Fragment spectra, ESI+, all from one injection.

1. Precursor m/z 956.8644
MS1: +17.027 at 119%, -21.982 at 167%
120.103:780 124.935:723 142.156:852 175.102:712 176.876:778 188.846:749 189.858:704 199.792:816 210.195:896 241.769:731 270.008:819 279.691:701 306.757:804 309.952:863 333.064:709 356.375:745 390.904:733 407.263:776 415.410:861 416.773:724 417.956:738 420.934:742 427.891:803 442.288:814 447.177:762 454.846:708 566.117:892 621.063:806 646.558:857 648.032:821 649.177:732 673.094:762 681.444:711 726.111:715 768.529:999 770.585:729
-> Best ion formula, uncertain: C61H114NO6+. Much of the strong signal is not assigned to this ion. RT = 1335 s Energy setting: 30.

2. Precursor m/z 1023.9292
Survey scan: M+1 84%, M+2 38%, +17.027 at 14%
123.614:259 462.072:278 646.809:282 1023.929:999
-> Ion formula C65H124NaO6+; adduct and structure open. Another ion of the same compound would help confirm this. RT = 1335 s Energy setting: 30.

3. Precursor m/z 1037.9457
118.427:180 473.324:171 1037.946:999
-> Ion formula C66H126NaO6+; adduct and structure open. Another ion of the same compound would help confirm this. RT = 1337 s Energy setting: 30.

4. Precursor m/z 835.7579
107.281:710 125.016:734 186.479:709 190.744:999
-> Best ion formula, uncertain: C52H100NO6+. What was isolated is the M+1 isotope of that ion. RT = 1364 s Energy setting: 30.

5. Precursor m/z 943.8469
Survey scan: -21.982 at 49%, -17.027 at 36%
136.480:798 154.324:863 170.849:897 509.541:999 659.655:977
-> Best ion formula, uncertain: C59H111N2O6+. Another ion of the same compound would help confirm this. Much of the strong signal is not assigned to this ion. RT = 1373 s Energy setting: 30.

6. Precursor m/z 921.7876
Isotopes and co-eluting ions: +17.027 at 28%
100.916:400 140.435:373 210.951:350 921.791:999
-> Best ion formula, uncertain: C58H106NaO6+. Another ion of the same compound would help confirm this. Much of the strong signal is not assigned to this ion. RT = 1374 s Energy setting: 30.

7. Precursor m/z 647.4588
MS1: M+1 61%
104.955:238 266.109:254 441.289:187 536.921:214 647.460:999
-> [M+H]+ of C42H63O3P; best candidate, uncertain: Irgafos 168, CC(C)(C)c1ccc(OP(Oc2ccc(C(C)(C)C)cc2C(C)(C)C)Oc2ccc(C(C)(C)C)cc2C(C)(C)C)c(C(C)(C)C)c1. RT = 1425 s Energy setting: 30.

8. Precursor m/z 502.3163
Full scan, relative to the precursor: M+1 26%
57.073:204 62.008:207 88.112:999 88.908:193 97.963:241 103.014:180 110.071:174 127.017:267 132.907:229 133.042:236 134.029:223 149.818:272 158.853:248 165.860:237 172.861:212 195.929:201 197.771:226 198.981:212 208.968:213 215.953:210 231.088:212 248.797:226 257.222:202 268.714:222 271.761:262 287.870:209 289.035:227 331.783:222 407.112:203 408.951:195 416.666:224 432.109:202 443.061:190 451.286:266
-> Low-mass fragments fit 110.071 C5H8N3+, 88.112 C5H14N+. RT = 1432 s Energy setting: 30.

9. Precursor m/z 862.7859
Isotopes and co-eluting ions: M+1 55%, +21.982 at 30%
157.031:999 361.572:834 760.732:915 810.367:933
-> Best ion formula, uncertain: C54H104NO6+. Much of the strong signal is not assigned to this ion. RT = 1514 s Energy setting: 30.

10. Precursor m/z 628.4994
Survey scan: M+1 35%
68.646:172 89.060:999[C4H9O2+] 97.043:187 124.605:172 133.085:912[C6H13O3+] 256.346:203
-> Ion C32H70NO10+, likely [M+NH4]+ of C32H66O10; structure open. RT = 1577 s Energy setting: 30.
Structure candidates for C32H66O10 [M+NH4]+, most likely first: CCCCCCCCCCCCCCOCCOCCOCCOCCOCCOCCOCCOCCOCCO (26%); CCCCCCCCOCCOCCOCCOCCOCCOCCOCCOCCOCCOCCCCCC (7%); CCCCCCCOCCOCCOCCOCCOCCOCCOCCOCCOCCOCCCCCCC (6%); other (61%)

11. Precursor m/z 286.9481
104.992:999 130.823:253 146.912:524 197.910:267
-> Reads as inorganic or metal-containing ion. The spectrum may be mixed. RT = 1583 s Energy setting: 30.

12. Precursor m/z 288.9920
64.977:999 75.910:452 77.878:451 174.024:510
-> Reads as inorganic or metal-containing ion. The spectrum may be mixed. RT = 1594 s Energy setting: 30.

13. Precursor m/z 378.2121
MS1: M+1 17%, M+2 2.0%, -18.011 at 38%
52.945:595 57.033:667[C3H5O+] 59.060:499 71.049:620[C4H7O+] 74.096:671 97.065:752[C6H9O+] 99.044:999[C5H7O2+] 115.075:644[C6H11O2+] 266.186:490 273.275:510 310.339:506 353.074:579
-> Best ion formula, uncertain: C17H32NO8+. This scan alone may not settle the call. RT = 1619 s Energy setting: 30.

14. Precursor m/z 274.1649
93.901:402 109.064:419[C7H9O+] 113.059:999[C6H9O2+] 193.123:679 208.049:493 211.135:687 221.117:477[C13H17O3+ (2 H2O + NH3 lost)] 239.128:814[C13H19O4+ (H2O + NH3 lost)] 252.149:387
-> Ion formula C13H24NO5+; adduct and structure open. This scan alone may not settle the call. The spectrum may be mixed. RT = 1651 s Energy setting: 30.

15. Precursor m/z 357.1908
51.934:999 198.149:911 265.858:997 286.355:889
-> Best ion formula, uncertain: C18H29O7+. Another ion of the same compound would help confirm this. Much of the strong signal is not assigned to this ion. The spectrum may be mixed. RT = 1754 s Energy setting: 30.

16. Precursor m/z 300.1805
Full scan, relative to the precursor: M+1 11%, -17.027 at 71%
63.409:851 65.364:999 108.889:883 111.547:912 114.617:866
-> Best ion formula, uncertain: C15H26NO5+. This scan alone may not settle the call. Much of the strong signal is not assigned to this ion. RT = 1800 s Energy setting: 30.

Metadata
Species: Caenorhabditis elegans
Mass spectrometer: Thermo Orbitrap ID-X Tribrid
Study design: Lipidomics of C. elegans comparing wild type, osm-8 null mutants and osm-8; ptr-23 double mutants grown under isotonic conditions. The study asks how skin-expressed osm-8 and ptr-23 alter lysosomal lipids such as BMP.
Time: day 1 adult
Material: whole worms (day 1 adults)
Method: positive mode lipidomics, C18
Medium: NGM plates with OP50, 51 mM NaCl
Genotype: wild type
Project: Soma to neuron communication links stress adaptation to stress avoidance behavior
